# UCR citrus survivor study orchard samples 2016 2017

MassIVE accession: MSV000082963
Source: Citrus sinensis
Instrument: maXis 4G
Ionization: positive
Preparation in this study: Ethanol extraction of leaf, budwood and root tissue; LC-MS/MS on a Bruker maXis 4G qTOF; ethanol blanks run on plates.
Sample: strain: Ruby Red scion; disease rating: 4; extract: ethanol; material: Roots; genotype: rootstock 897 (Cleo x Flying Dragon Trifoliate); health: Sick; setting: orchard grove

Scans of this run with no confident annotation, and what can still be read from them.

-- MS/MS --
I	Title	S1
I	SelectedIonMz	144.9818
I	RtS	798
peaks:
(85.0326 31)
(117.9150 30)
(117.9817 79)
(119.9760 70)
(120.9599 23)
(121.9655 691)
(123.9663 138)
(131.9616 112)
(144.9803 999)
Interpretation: Likely inorganic or metal-containing ion.

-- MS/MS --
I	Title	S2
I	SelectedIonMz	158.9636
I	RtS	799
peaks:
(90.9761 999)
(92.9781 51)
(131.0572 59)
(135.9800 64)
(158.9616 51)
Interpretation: Likely salt cluster ion: C2H2O4Na3+. A better scan would help confirm this.

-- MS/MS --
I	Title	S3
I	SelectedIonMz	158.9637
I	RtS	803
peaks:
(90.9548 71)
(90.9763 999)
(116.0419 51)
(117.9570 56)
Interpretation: Likely salt cluster ion: C2H2O4Na3+. A better scan would help confirm this.

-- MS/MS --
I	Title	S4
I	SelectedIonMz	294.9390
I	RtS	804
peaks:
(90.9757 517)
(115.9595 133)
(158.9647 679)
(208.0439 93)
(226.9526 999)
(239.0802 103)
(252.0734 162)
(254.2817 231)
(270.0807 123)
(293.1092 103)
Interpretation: Likely inorganic or metal-containing ion.

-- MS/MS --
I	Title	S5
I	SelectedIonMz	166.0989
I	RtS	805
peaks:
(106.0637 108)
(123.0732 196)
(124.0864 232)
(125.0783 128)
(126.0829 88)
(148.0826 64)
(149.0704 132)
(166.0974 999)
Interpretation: Best ion formula, uncertain: C8H12N3O+. A better scan would help confirm this.

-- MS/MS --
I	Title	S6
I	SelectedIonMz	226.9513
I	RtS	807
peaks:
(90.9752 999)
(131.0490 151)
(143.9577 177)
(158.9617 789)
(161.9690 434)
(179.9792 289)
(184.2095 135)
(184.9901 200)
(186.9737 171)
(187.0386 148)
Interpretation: Likely inorganic or metal-containing ion. A better scan would help confirm this.

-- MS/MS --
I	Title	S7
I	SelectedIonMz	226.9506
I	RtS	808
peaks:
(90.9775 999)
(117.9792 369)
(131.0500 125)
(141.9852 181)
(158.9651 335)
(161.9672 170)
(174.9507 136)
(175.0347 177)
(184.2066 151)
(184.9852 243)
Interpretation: Likely inorganic or metal-containing ion. A better scan would help confirm this.

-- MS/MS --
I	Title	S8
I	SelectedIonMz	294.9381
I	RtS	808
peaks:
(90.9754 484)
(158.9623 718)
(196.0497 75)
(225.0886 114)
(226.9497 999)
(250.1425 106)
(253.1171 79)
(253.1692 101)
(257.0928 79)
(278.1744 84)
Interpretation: Likely salt cluster ion: C4O4F6Na3+.

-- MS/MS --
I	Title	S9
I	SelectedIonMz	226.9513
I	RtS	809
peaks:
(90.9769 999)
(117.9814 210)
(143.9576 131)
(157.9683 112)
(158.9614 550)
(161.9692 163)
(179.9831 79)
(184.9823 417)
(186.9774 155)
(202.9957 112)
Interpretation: Likely inorganic or metal-containing ion.

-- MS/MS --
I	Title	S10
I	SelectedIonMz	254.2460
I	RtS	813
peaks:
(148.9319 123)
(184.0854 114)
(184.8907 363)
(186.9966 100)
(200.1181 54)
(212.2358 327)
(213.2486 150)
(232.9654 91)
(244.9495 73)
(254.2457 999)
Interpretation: Best ion formula, uncertain: C16H32NO+. A better scan would help confirm this.

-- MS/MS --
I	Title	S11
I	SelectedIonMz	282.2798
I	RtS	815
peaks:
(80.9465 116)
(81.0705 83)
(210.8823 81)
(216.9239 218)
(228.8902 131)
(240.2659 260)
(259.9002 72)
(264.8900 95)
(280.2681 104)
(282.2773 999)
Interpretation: Best ion formula, uncertain: C18H36NO+. A better scan would help confirm this.

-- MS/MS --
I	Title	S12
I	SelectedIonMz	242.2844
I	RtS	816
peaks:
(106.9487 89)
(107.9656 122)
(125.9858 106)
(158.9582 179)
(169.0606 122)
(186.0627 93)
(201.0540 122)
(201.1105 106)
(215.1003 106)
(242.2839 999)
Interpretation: Best ion formula, uncertain: C16H36N+.

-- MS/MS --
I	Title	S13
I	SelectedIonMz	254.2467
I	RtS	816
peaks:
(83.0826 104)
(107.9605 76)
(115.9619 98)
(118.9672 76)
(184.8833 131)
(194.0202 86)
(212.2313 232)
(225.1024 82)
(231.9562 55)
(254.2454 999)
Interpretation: Best ion formula, uncertain: C16H32NO+. A better scan would help confirm this.

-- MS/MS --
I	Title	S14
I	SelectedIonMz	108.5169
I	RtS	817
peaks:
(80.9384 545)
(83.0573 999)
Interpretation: Likely inorganic or metal-containing ion. A better scan would help confirm this.

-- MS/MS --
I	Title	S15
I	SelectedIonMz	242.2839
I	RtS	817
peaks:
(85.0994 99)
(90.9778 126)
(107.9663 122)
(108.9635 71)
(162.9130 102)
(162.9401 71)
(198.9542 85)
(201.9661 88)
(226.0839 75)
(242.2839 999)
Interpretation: Best ion formula, uncertain: C16H36N+.
